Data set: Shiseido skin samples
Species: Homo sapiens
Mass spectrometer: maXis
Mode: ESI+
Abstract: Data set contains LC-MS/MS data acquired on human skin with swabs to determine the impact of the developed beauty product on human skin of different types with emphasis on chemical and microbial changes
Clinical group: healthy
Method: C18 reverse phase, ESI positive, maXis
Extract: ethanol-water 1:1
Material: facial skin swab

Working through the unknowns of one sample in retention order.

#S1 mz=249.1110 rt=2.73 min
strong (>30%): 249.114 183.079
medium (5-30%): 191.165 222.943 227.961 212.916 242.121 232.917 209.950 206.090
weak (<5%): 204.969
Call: Ion formula probably C14H17O4+. A better scan would help confirm this.

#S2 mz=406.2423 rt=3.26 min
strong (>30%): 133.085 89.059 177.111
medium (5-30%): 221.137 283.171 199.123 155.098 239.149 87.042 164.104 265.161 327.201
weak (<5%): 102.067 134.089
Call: Fragments with one fitting formula: 89.059 C4H9O2+, 87.042 C4H7O2+. Often a marker: 89.059 (polyethylene glycol unit); isomers are possible. Formula: undetermined. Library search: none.

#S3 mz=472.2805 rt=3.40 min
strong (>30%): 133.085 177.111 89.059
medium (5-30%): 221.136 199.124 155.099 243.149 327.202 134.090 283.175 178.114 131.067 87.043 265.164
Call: Ion formula probably C20H42NO11+. A better scan would help confirm this. Estimated probability 0.54.
Peak assignments: m/z 327.202 C14H31O8+; m/z 283.175 C12H27O7+; m/z 265.164 C12H25O6+; m/z 221.136 C10H21O5+; m/z 177.111 C8H17O4+; m/z 133.085 C6H13O3+; m/z 89.059 C4H9O2+; m/z 87.043 C4H7O2+

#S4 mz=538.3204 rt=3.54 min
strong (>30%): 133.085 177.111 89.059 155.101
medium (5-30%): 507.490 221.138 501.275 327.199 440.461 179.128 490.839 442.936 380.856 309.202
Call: Fragments with one fitting formula: 89.059 C4H9O2+. Often a marker: 89.059 (polyethylene glycol unit); isomers are possible. Formula: undetermined. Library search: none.

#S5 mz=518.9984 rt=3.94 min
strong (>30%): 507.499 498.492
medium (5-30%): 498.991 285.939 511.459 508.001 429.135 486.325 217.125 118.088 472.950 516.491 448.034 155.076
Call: Mass differences fit HF to 498.991. Fragments with one fitting formula: 118.088 C5H12NO2+. Formula: undetermined. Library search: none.

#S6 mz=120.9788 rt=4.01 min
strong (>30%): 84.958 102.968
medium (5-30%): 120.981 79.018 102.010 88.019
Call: Reads as inorganic or metal-containing ion. A better scan would help confirm this. Estimated probability 0.78.

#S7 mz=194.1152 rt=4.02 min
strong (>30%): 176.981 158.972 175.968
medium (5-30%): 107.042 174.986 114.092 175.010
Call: Ion formula probably C11H16NO2+. A better scan would help confirm this. Much of the strong signal is not assigned to this ion.

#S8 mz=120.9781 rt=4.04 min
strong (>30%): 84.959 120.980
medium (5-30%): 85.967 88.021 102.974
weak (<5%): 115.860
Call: Reads as inorganic or metal-containing ion. Estimated probability 0.80.

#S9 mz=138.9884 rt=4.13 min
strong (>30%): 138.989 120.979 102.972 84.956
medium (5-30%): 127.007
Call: Reads as inorganic or metal-containing ion. A better scan would help confirm this. Estimated probability 0.78.

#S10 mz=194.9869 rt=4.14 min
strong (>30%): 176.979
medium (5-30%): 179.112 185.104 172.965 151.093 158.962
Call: Reads as inorganic or metal-containing ion. A better scan would help confirm this. Estimated probability 0.76.

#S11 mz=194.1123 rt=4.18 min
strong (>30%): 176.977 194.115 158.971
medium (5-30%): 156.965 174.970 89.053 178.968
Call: Reads as inorganic or metal-containing ion. A better scan would help confirm this. Estimated probability 0.77.

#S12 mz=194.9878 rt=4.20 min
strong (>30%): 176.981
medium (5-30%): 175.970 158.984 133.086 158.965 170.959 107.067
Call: Reads as inorganic or metal-containing ion. Estimated probability 0.80.

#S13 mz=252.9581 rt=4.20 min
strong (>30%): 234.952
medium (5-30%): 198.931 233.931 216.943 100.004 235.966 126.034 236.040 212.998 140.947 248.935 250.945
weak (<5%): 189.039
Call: Reads as inorganic or metal-containing ion. A better scan would help confirm this. Estimated probability 0.73.

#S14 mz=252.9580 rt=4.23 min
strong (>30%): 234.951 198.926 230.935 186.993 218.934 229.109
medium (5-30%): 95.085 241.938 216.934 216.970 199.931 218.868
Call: Reads as inorganic or metal-containing ion. A better scan would help confirm this. Estimated probability 0.73.

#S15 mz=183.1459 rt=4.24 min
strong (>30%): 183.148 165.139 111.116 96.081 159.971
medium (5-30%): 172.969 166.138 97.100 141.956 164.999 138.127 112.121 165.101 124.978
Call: Fragments with one fitting formula: 97.100 C7H13+. Formula: undetermined. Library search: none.

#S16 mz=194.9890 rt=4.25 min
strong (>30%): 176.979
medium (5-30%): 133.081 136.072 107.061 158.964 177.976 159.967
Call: Mass differences fit H2O to 176.979. Formula candidates: C6H4NaO6+, score 0.26. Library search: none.

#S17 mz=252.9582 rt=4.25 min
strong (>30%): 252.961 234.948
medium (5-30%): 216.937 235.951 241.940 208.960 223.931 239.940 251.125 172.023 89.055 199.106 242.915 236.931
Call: Reads as inorganic or metal-containing ion. A better scan would help confirm this. Estimated probability 0.75.

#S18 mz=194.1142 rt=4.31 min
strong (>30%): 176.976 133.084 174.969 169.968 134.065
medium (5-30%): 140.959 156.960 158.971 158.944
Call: Reads as inorganic or metal-containing ion. A better scan would help confirm this. Estimated probability 0.71.

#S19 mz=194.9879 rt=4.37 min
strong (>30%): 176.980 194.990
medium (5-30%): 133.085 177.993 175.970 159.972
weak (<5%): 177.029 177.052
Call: Reads as inorganic or metal-containing ion. Estimated probability 0.80.

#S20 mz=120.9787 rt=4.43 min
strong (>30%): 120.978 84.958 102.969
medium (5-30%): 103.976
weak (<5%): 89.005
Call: Reads as inorganic or metal-containing ion. A better scan would help confirm this. Estimated probability 0.77.

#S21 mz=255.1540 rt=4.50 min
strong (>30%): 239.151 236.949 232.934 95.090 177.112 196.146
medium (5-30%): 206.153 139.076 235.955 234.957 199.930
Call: Ion formula probably C12H24NaO4+. A better scan would help confirm this. Much of the strong signal is not assigned to this ion.

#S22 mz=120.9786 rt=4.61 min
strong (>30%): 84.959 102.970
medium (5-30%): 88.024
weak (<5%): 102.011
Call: Reads as inorganic or metal-containing ion. A better scan would help confirm this. Estimated probability 0.69.

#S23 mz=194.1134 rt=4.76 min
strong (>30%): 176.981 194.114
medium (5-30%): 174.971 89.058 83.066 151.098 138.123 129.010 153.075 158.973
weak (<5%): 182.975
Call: Reads as inorganic or metal-containing ion. A better scan would help confirm this. Estimated probability 0.76.

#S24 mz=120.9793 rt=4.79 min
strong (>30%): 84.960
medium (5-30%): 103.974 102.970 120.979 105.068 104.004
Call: Reads as inorganic or metal-containing ion. A better scan would help confirm this. Estimated probability 0.63.

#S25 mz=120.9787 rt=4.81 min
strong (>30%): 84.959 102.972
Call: Reads as inorganic or metal-containing ion. A better scan would help confirm this. Estimated probability 0.71.

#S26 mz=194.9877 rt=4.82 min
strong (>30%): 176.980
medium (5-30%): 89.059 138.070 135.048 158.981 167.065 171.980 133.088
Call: Ion formula probably C6H4NaO6+. A better scan would help confirm this.

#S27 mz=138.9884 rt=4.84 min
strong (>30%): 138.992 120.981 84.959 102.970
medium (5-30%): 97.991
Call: Reads as inorganic or metal-containing ion. A better scan would help confirm this. Estimated probability 0.78.

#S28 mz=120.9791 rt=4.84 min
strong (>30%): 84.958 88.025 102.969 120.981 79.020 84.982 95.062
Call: Reads as inorganic or metal-containing ion. A better scan would help confirm this. Estimated probability 0.65.

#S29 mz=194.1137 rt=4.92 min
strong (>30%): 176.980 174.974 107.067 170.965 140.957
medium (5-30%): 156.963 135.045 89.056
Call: Reads as inorganic or metal-containing ion. A better scan would help confirm this. Estimated probability 0.76.
